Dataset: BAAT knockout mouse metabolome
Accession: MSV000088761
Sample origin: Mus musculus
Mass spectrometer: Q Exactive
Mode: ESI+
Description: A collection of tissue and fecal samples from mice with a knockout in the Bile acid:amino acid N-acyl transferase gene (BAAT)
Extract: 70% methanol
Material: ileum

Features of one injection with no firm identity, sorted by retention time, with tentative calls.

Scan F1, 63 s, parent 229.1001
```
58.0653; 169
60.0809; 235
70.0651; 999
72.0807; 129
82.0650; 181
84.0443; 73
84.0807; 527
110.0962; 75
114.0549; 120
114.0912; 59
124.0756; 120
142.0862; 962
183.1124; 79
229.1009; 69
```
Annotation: Formula candidates: C10H17N2O2S+ 0.77. Assuming C10H17N2O2S+: peaks explained: 183.1124 C9H15N2O2+, 142.0862 C7H12NO2+, 124.0756 C7H10NO+, 114.0912 C6H12NO+, 114.0549 C5H8NO2+, 110.0962 C7H12N+, 84.0807 C5H10N+, 84.0443 C4H6NO+, 82.0650 C5H8N+, 72.0807 C4H10N+, 70.0651 C4H8N+, 60.0809 C3H10N+, 58.0653 C3H8N+.

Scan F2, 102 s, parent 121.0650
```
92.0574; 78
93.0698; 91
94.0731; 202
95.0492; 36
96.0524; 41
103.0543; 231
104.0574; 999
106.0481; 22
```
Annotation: The ion is C8H9O+. Possibly formed in the source.

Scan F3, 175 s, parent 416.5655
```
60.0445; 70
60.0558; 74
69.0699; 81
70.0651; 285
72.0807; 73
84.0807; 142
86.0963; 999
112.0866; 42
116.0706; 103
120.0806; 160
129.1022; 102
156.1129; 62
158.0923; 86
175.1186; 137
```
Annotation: Low-mass fragments fit 158.0923 C6H12N3O2+, 156.1129 C7H14N3O+, 129.1022 C6H13N2O+, 120.0806 C8H10N+, 116.0706 C5H10NO2+, 86.0963 C5H12N+, 84.0807 C5H10N+, 72.0807 C4H10N+, 70.0651 C4H8N+, 69.0699 C5H9+, 60.0445 C2H6NO+.

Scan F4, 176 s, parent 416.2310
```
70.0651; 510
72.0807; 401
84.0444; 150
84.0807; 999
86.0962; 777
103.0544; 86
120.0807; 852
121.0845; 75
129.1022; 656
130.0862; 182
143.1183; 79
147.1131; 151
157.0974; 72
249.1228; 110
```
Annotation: Low-mass fragments fit 157.0974 C7H13N2O2+, 147.1131 C6H15N2O2+, 143.1183 C7H15N2O+, 130.0862 C6H12NO2+, 129.1022 C6H13N2O+, 120.0807 C8H10N+, 103.0544 C8H7+, 86.0962 C5H12N+, 84.0807 C5H10N+, 84.0444 C4H6NO+, 72.0807 C4H10N+, 70.0651 C4H8N+.

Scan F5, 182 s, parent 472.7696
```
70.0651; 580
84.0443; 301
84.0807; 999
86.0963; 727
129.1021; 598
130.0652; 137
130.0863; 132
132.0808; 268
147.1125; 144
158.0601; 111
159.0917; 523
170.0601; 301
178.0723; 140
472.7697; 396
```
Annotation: Low-mass fragments fit 159.0917 C10H11N2+, 147.1125 C6H15N2O2+, 132.0808 C9H10N+, 130.0863 C6H12NO2+, 130.0652 C9H8N+, 129.1021 C6H13N2O+, 86.0963 C5H12N+, 84.0807 C5H10N+, 84.0443 C4H6NO+, 70.0651 C4H8N+.

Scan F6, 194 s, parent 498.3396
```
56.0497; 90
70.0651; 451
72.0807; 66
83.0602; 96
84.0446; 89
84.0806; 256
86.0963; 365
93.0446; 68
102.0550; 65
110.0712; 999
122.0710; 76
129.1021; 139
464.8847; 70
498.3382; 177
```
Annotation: Ion C23H44N7O5+, likely [M+H]+ of C23H43N7O5; structure open. Class: Polypeptides. Estimated probability 0.89.
Ranked candidates for C23H43N7O5 [M+H]+: 5% CCC(C)C(NC(=O)C(N)CC(C)C)C(=O)N1CCCC1C(=O)NC(CCCNC(=N)N)C(=O)O (in silico) | 5% CCC(C)C(N)C(=O)NC(C(=O)N1CCCC1C(=O)NC(CCCNC(=N)N)C(=O)O)C(C)CC (in silico) | 90% none of these
Annotated peaks: m/z 56.0497 C3H6N+ | m/z 70.0651 C4H8N+ | m/z 72.0807 C4H10N+ | m/z 83.0602 C4H7N2+ | m/z 84.0446 C4H6NO+ | m/z 84.0806 C5H10N+ | m/z 86.0963 C5H12N+ | m/z 93.0446 C5H5N2+ | m/z 102.0550 C4H8NO2+ | m/z 110.0712 C5H8N3+ | m/z 122.0710 C6H8N3+ | m/z 129.1021 C6H13N2O+ | m/z 498.3382 C23H44N7O5+ precursor

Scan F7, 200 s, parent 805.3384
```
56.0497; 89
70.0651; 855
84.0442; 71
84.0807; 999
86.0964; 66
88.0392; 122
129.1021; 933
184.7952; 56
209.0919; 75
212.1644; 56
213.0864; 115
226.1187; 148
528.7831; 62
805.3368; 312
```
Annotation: Ion C32H53N8O14S+, likely [M+H]+ of C32H52N8O14S; structure open. Estimated probability 0.72.
Ranked candidates for C32H52N8O14S [M+H]+: 7% CSCCC(NC(=O)C(CC(=O)O)NC(=O)C1CCCN1C(=O)C(CCC(=O)O)NC(=O)C(CCCCN)NC(=O)C(N)CC(=O)O)C(=O)NC(C)C(=O)O (in silico) | 6% CSCCC(NC(=O)C(CC(=O)O)NC(=O)C1CCCN1C(=O)C(CCCCN)NC(=O)C(CC(=O)O)NC(=O)C(CO)NC(C)=O)C(=O)NC(C)C(=O)O | 87% none of these
Annotated peaks: m/z 56.0497 C3H6N+ | m/z 70.0651 C4H8N+ | m/z 84.0442 C4H6NO+ | m/z 84.0807 C5H10N+ | m/z 86.0964 C5H12N+ | m/z 88.0392 C3H6NO2+ | m/z 129.1021 C6H13N2O+ | m/z 212.1644 C12H22NO2+ | m/z 213.0864 C9H13N2O4+ | m/z 226.1187 C10H16N3O3+ | m/z 805.3368 C32H53N8O14S+ precursor

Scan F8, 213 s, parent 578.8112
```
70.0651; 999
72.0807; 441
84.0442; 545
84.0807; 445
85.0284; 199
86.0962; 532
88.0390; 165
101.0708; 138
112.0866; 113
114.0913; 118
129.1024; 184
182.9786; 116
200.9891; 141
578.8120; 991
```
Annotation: Low-mass fragments fit 129.1024 C6H13N2O+, 114.0913 C6H12NO+, 112.0866 C5H10N3+, 101.0708 C4H9N2O+, 88.0390 C3H6NO2+, 86.0962 C5H12N+, 85.0284 C4H5O2+, 84.0807 C5H10N+, 84.0442 C4H6NO+, 72.0807 C4H10N+, 70.0651 C4H8N+.

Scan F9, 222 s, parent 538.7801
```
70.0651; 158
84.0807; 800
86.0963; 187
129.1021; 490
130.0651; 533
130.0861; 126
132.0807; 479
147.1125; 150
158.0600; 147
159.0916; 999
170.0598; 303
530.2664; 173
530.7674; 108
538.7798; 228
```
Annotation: Low-mass fragments fit 159.0916 C10H11N2+, 147.1125 C6H15N2O2+, 132.0807 C9H10N+, 130.0861 C6H12NO2+, 130.0651 C9H8N+, 129.1021 C6H13N2O+, 86.0963 C5H12N+, 84.0807 C5H10N+, 70.0651 C4H8N+.

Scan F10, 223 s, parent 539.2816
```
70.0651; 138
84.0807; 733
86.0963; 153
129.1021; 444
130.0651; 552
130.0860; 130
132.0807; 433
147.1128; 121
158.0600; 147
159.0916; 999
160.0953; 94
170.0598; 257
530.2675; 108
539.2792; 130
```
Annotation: Best ion formula, uncertain: C24H39N6O8+. Another ion of the same compound would help confirm this. Estimated probability 0.60.
Annotated peaks: m/z 70.0651 C4H8N+ | m/z 84.0807 C5H10N+ | m/z 86.0963 C5H12N+ | m/z 129.1021 C6H13N2O+ | m/z 130.0651 C9H8N+ | m/z 130.0860 C6H12NO2+ | m/z 132.0807 C9H10N+ | m/z 147.1128 C6H15N2O2+ | m/z 158.0600 C10H8NO+ | m/z 159.0916 C10H11N2+ | m/z 170.0598 C11H8NO+ | m/z 539.2792 C24H39N6O8+ precursor

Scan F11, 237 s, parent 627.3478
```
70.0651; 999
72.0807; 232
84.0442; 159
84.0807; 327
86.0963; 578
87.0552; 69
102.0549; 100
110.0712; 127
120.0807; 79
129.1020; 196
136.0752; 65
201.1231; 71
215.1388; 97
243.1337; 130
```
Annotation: Low-mass fragments fit 136.0752 C8H10NO+, 129.1020 C6H13N2O+, 120.0807 C8H10N+, 110.0712 C5H8N3+, 102.0549 C4H8NO2+, 87.0552 C3H7N2O+, 86.0963 C5H12N+, 84.0807 C5H10N+, 84.0442 C4H6NO+, 72.0807 C4H10N+, 70.0651 C4H8N+.

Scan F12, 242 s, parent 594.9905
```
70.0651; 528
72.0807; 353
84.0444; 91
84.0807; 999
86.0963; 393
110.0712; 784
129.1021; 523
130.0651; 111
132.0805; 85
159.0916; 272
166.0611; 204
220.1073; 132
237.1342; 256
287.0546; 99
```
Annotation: Low-mass fragments fit 159.0916 C10H11N2+, 132.0805 C9H10N+, 130.0651 C9H8N+, 129.1021 C6H13N2O+, 110.0712 C5H8N3+, 86.0963 C5H12N+, 84.0807 C5H10N+, 84.0444 C4H6NO+, 72.0807 C4H10N+, 70.0651 C4H8N+.

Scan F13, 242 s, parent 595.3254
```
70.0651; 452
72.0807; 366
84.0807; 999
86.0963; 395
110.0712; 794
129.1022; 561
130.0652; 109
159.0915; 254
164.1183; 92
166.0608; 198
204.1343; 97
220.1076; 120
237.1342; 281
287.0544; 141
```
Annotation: Low-mass fragments fit 164.1183 C9H14N3+, 159.0915 C10H11N2+, 130.0652 C9H8N+, 129.1022 C6H13N2O+, 110.0712 C5H8N3+, 86.0963 C5H12N+, 84.0807 C5H10N+, 72.0807 C4H10N+, 70.0651 C4H8N+.

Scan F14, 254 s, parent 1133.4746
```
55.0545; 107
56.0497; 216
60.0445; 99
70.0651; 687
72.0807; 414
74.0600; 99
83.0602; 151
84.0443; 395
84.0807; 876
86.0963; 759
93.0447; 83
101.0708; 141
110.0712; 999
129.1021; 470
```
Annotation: Low-mass fragments fit 129.1021 C6H13N2O+, 110.0712 C5H8N3+, 101.0708 C4H9N2O+, 93.0447 C5H5N2+, 86.0963 C5H12N+, 84.0807 C5H10N+, 84.0443 C4H6NO+, 83.0602 C4H7N2+, 74.0600 C3H8NO+, 72.0807 C4H10N+, 70.0651 C4H8N+, 60.0445 C2H6NO+, 56.0497 C3H6N+, 55.0545 C4H7+.

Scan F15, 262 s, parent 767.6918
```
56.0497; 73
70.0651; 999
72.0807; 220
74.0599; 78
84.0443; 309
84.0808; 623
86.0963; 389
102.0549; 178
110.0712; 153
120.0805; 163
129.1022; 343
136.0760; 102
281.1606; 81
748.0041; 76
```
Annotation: Low-mass fragments fit 136.0760 C8H10NO+, 129.1022 C6H13N2O+, 120.0805 C8H10N+, 110.0712 C5H8N3+, 102.0549 C4H8NO2+, 86.0963 C5H12N+, 84.0808 C5H10N+, 84.0443 C4H6NO+, 74.0599 C3H8NO+, 72.0807 C4H10N+, 70.0651 C4H8N+, 56.0497 C3H6N+.

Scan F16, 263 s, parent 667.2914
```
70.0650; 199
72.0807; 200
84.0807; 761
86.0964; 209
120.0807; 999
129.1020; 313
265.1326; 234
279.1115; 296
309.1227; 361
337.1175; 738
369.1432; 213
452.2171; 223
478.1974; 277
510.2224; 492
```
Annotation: Best ion formula, uncertain: C29H43N6O12+. The call may need more than this one scan. Estimated probability 0.60.
Ranked candidates for C29H42N6O12 [M+H]+: 10% CC(NC(=O)C(CCC(=O)O)NC(=O)C(NC(=O)CNC(=O)C(CCC(=O)O)NC(=O)C(N)Cc1ccc(O)cc1)C(C)C)C(=O)O (in silico) | 90% none of these
Annotated peaks: m/z 70.0650 C4H8N+ | m/z 72.0807 C4H10N+ | m/z 84.0807 C5H10N+ | m/z 86.0964 C5H12N+ | m/z 120.0807 C8H10N+ | m/z 129.1020 C6H13N2O+ | m/z 265.1326 C17H17N2O+ | m/z 309.1227 C18H17N2O3+ | m/z 337.1175 C19H17N2O4+ | m/z 369.1432 C20H21N2O5+ | m/z 452.2171 C25H30N3O5+ | m/z 478.1974 C26H28N3O6+ | m/z 510.2224 C27H32N3O7+

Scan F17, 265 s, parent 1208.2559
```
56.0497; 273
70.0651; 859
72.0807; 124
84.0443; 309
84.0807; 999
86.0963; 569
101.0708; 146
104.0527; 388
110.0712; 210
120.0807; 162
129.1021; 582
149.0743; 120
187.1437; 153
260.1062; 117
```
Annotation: Low-mass fragments fit 129.1021 C6H13N2O+, 120.0807 C8H10N+, 110.0712 C5H8N3+, 101.0708 C4H9N2O+, 86.0963 C5H12N+, 84.0807 C5H10N+, 84.0443 C4H6NO+, 72.0807 C4H10N+, 70.0651 C4H8N+, 56.0497 C3H6N+.

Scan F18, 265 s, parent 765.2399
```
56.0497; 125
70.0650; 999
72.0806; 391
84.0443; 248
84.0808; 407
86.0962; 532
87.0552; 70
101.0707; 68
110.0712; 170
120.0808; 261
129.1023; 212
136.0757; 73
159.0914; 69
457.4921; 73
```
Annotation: Low-mass fragments fit 159.0914 C10H11N2+, 136.0757 C8H10NO+, 129.1023 C6H13N2O+, 120.0808 C8H10N+, 110.0712 C5H8N3+, 101.0707 C4H9N2O+, 87.0552 C3H7N2O+, 86.0962 C5H12N+, 84.0808 C5H10N+, 84.0443 C4H6NO+, 72.0806 C4H10N+, 70.0650 C4H8N+, 56.0497 C3H6N+.

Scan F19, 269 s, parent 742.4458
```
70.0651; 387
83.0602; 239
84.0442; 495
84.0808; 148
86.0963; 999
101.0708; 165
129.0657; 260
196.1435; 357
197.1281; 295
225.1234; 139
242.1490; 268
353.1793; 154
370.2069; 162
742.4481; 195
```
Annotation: Formula candidates: C39H58F2N7O5+ 0.74; C37H64N3O12+ 0.19. The first would be C39H57F2N7O5 as [M+H]+. Assuming C39H58F2N7O5+: peaks explained: 370.2069 C16H28N5O5+, 242.1490 C11H20N3O3+, 197.1281 C10H17N2O2+, 196.1435 C10H18N3O+, 129.0657 C5H9N2O2+, 101.0708 C4H9N2O+, 86.0963 C5H12N+, 84.0808 C5H10N+, 84.0442 C4H6NO+, 83.0602 C4H7N2+, 70.0651 C4H8N+.

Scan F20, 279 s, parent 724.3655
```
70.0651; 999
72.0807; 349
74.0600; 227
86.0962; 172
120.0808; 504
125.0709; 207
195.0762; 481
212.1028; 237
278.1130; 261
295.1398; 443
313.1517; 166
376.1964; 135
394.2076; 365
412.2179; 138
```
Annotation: Low-mass fragments fit 125.0709 C6H9N2O+, 120.0808 C8H10N+, 86.0962 C5H12N+, 74.0600 C3H8NO+, 72.0807 C4H10N+, 70.0651 C4H8N+.

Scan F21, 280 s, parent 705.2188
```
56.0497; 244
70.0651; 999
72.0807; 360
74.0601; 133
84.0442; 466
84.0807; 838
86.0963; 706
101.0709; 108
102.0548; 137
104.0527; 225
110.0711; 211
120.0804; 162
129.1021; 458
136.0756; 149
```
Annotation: Formula candidates: C38H33N4O10+ 0.09. Low-mass fragments fit 136.0756 C8H10NO+, 129.1021 C6H13N2O+, 120.0804 C8H10N+, 110.0711 C5H8N3+, 102.0548 C4H8NO2+, 101.0709 C4H9N2O+, 86.0963 C5H12N+, 84.0807 C5H10N+, 84.0442 C4H6NO+, 74.0601 C3H8NO+, 72.0807 C4H10N+, 70.0651 C4H8N+, 56.0497 C3H6N+.

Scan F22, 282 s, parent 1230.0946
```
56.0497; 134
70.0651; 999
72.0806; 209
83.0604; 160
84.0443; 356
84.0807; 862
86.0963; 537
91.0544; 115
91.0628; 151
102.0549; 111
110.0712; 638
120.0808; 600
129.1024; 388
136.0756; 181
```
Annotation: Low-mass fragments fit 136.0756 C8H10NO+, 129.1024 C6H13N2O+, 120.0808 C8H10N+, 110.0712 C5H8N3+, 102.0549 C4H8NO2+, 91.0544 C7H7+, 86.0963 C5H12N+, 84.0807 C5H10N+, 84.0443 C4H6NO+, 83.0604 C4H7N2+, 72.0806 C4H10N+, 70.0651 C4H8N+, 56.0497 C3H6N+.

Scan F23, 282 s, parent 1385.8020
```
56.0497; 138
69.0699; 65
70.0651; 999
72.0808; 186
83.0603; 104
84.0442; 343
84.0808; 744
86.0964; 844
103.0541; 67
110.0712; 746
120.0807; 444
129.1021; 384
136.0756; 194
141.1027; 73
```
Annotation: Low-mass fragments fit 141.1027 C7H13N2O+, 136.0756 C8H10NO+, 129.1021 C6H13N2O+, 120.0807 C8H10N+, 110.0712 C5H8N3+, 103.0541 C8H7+, 86.0964 C5H12N+, 84.0808 C5H10N+, 84.0442 C4H6NO+, 83.0603 C4H7N2+, 72.0808 C4H10N+, 70.0651 C4H8N+, 69.0699 C5H9+, 56.0497 C3H6N+.

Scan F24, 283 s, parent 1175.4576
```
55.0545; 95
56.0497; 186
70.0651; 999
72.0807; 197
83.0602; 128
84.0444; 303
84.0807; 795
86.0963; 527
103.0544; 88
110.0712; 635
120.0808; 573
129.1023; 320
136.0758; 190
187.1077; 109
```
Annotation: Low-mass fragments fit 136.0758 C8H10NO+, 129.1023 C6H13N2O+, 120.0808 C8H10N+, 110.0712 C5H8N3+, 103.0544 C8H7+, 86.0963 C5H12N+, 84.0807 C5H10N+, 84.0444 C4H6NO+, 83.0602 C4H7N2+, 72.0807 C4H10N+, 70.0651 C4H8N+, 56.0497 C3H6N+, 55.0545 C4H7+.

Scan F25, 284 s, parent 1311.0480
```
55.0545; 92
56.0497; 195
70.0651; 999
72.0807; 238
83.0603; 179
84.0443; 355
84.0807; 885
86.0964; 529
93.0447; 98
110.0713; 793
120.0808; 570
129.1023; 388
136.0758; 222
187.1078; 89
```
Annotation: Low-mass fragments fit 136.0758 C8H10NO+, 129.1023 C6H13N2O+, 120.0808 C8H10N+, 110.0713 C5H8N3+, 93.0447 C5H5N2+, 86.0964 C5H12N+, 84.0807 C5H10N+, 84.0443 C4H6NO+, 83.0603 C4H7N2+, 72.0807 C4H10N+, 70.0651 C4H8N+, 56.0497 C3H6N+, 55.0545 C4H7+.

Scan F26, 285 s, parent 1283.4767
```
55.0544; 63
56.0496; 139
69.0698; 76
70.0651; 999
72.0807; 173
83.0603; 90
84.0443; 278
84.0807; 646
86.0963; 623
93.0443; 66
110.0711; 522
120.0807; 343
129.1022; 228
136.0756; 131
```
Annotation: Low-mass fragments fit 136.0756 C8H10NO+, 129.1022 C6H13N2O+, 120.0807 C8H10N+, 110.0711 C5H8N3+, 93.0443 C5H5N2+, 86.0963 C5H12N+, 84.0807 C5H10N+, 84.0443 C4H6NO+, 83.0603 C4H7N2+, 72.0807 C4H10N+, 70.0651 C4H8N+, 69.0698 C5H9+, 56.0496 C3H6N+, 55.0544 C4H7+.

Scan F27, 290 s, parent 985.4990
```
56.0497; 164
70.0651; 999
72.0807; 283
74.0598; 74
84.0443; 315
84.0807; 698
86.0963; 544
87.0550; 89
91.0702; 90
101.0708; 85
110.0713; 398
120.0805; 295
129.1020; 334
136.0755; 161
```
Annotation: Low-mass fragments fit 136.0755 C8H10NO+, 129.1020 C6H13N2O+, 120.0805 C8H10N+, 110.0713 C5H8N3+, 101.0708 C4H9N2O+, 87.0550 C3H7N2O+, 86.0963 C5H12N+, 84.0807 C5H10N+, 84.0443 C4H6NO+, 74.0598 C3H8NO+, 72.0807 C4H10N+, 70.0651 C4H8N+, 56.0497 C3H6N+.

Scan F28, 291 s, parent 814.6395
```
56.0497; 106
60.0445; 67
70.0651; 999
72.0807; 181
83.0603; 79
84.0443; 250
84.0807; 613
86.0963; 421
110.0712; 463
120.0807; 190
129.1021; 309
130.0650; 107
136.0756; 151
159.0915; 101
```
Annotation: Low-mass fragments fit 159.0915 C10H11N2+, 136.0756 C8H10NO+, 130.0650 C9H8N+, 129.1021 C6H13N2O+, 120.0807 C8H10N+, 110.0712 C5H8N3+, 86.0963 C5H12N+, 84.0807 C5H10N+, 84.0443 C4H6NO+, 83.0603 C4H7N2+, 72.0807 C4H10N+, 70.0651 C4H8N+, 60.0445 C2H6NO+, 56.0497 C3H6N+.

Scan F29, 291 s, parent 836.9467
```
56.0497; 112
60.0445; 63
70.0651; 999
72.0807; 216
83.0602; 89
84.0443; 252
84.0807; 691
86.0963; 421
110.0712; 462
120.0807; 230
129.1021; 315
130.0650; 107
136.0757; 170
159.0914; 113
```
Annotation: Low-mass fragments fit 159.0914 C10H11N2+, 136.0757 C8H10NO+, 130.0650 C9H8N+, 129.1021 C6H13N2O+, 120.0807 C8H10N+, 110.0712 C5H8N3+, 86.0963 C5H12N+, 84.0807 C5H10N+, 84.0443 C4H6NO+, 83.0602 C4H7N2+, 72.0807 C4H10N+, 70.0651 C4H8N+, 60.0445 C2H6NO+, 56.0497 C3H6N+.
